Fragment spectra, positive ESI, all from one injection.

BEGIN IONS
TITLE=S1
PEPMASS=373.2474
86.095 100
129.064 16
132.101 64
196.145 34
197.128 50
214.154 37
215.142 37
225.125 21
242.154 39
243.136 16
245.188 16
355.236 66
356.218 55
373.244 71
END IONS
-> The ion is C17H33N4O5+. Eluted at 2.6 min.
Assigned peaks: 132.101: C6H14NO2+; 196.145: C10H18N3O+; 197.128: C10H17N2O2+; 214.154: C10H20N3O2+; 215.142: C15H19O+; 225.125: C11H17N2O3+; 242.154: C16H20NO+; 243.136: C14H17N3O+•; 245.188: C15H23N3+•; 355.236: C17H31N4O4+ loss of H2O; 356.218: C17H30N3O5+ loss of NH3; 373.244: C17H33N4O5+ (precursor)

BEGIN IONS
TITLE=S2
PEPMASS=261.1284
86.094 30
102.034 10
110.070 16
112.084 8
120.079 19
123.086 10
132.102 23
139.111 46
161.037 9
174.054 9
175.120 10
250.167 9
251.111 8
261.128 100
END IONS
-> Best ion formula, uncertain: C11H21N2O3S+. A better scan would help confirm this. Eluted at 2.6 min.

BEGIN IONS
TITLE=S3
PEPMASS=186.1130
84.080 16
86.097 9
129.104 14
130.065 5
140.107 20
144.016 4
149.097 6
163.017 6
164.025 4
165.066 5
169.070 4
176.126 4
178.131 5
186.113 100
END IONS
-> C9H16NO3+; most likely C9H15NO3 as [M+H]+. No structure assigned. Eluted at 2.6 min.

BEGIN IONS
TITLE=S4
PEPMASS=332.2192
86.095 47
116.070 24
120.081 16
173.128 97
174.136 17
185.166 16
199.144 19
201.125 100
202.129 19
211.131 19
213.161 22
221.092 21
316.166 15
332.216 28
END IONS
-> C15H30N3O5+; most likely C15H29N3O5 as [M+H]+. No structure assigned. A better scan would help confirm this. Eluted at 2.6 min.
Assigned peaks: 86.095: C5H12N+; 116.070: C5H10NO2+; 120.081: C8H10N+; 173.128: C8H17N2O2+; 199.144: C10H19N2O2+; 201.125: C9H17N2O3+; 211.131: C10H17N3O2+•; 213.161: C11H21N2O2+; 332.216: C15H30N3O5+ (precursor)

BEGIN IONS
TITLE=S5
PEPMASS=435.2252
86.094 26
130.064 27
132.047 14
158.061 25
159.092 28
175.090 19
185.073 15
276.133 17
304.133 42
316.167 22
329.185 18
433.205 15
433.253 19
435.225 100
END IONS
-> Best ion formula, uncertain: C21H31N4O6+. This ion alone may not settle the call. Eluted at 2.6 min.

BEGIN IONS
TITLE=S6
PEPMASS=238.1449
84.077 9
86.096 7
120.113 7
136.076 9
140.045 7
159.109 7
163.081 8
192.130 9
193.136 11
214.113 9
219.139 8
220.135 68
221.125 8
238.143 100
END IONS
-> Best ion formula, uncertain: C13H20NO3+. Eluted at 2.6 min.

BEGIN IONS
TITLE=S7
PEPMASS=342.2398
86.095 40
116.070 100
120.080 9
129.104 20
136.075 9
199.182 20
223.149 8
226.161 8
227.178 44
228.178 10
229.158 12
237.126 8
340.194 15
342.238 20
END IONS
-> Best ion formula, uncertain: C17H32N3O4+. Eluted at 2.6 min.

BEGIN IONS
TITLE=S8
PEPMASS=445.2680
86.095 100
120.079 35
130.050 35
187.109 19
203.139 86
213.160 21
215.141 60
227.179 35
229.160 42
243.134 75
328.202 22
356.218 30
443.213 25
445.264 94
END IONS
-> C20H37N4O7+; most likely C20H36N4O7 as [M+H]+. No structure assigned. Eluted at 2.6 min.
Assigned peaks: 130.050: C5H8NO3+; 187.109: C8H15N2O3+; 203.139: C9H19N2O3+; 213.160: C11H21N2O2+; 215.141: C13H17N3+•; 227.179: C17H23+; 229.160: C16H21O+; 243.134: C11H19N2O4+; 328.202: C19H26N3O2+; 356.218: C17H30N3O5+ loss of C3H7NO2; 445.264: C20H37N4O7+ (precursor)

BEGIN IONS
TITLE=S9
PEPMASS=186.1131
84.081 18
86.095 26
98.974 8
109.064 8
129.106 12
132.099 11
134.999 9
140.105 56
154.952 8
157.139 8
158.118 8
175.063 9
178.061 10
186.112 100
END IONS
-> C9H16NO3+; most likely C9H15NO3 as [M+H]+. No structure assigned. Eluted at 2.6 min.

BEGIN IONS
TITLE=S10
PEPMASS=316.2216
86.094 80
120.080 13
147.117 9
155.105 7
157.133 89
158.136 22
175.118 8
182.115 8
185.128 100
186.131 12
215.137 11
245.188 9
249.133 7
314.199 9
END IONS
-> Unknown. Eluted at 2.6 min.

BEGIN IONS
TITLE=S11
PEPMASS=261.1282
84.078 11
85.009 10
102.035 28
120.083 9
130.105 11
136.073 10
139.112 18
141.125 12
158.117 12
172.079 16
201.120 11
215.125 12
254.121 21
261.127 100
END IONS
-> Best ion formula, uncertain: C11H21N2O3S+. A better scan would help confirm this. Eluted at 2.6 min.

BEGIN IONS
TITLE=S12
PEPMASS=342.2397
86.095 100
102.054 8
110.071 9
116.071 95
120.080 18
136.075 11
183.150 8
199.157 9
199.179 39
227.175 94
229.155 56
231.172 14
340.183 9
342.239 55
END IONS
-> C17H32N3O4+; most likely C17H31N3O4 as [M+H]+. No structure assigned. Eluted at 2.6 min.
Assigned peaks: 110.071: C5H8N3+; 116.071: C5H10NO2+; 120.080: C8H10N+; 136.075: C8H10NO+; 183.150: C10H19N2O+; 199.179: C11H23N2O+; 227.175: C12H23N2O2+; 229.155: C11H21N2O3+; 231.172: C11H23N2O3+; 342.239: C17H32N3O4+ (precursor)

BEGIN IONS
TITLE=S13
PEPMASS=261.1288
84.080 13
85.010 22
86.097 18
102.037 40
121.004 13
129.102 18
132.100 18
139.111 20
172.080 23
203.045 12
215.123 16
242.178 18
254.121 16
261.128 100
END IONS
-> Best ion formula, uncertain: C11H21N2O3S+. A better scan would help confirm this. Eluted at 2.7 min.

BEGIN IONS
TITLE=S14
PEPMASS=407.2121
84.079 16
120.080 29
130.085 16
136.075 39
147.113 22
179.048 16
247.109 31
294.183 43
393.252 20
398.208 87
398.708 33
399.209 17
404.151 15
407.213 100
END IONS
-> Low-mass fragments fit 147.113 C6H15N2O2+, 120.080 C8H10N+. Often a marker: 120.080 (phenylalanine immonium); isomers are possible. Eluted at 2.7 min.

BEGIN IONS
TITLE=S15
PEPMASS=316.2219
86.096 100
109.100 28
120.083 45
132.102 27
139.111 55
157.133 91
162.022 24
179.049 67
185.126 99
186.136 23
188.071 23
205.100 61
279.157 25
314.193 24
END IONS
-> Best ion formula, uncertain: C15H30N3O4+. A better scan would help confirm this. Eluted at 2.7 min.

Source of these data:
Organism or sample type: Mus musculus
MS platform: maXis
Run details: treatment: high-fat diet; extract: ethanol-water (9:1); health: obese no IgA; time: 11 months; antibiotics: none; genotype: Iga knockout; method: reverse phase C18, ESI positive, maXis Impact HD; material: feces; strain: C57Bl/6
Study: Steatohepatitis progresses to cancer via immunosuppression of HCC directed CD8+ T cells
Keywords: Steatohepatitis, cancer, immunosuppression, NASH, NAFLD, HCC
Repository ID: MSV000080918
